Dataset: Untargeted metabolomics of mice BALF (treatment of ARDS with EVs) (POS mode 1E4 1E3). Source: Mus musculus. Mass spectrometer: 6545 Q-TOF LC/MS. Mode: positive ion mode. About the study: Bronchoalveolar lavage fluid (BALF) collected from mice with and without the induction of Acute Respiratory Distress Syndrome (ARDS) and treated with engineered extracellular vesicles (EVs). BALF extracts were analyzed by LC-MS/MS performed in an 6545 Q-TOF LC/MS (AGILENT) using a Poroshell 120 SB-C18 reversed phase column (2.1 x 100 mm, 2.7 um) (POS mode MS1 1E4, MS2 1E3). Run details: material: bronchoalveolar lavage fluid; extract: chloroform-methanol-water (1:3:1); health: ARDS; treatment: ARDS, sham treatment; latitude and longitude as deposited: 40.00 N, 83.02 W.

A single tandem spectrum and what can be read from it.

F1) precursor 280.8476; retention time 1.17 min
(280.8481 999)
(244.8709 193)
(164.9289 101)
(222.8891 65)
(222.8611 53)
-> Reads as inorganic or metal-containing ion. Confidence 0.80.
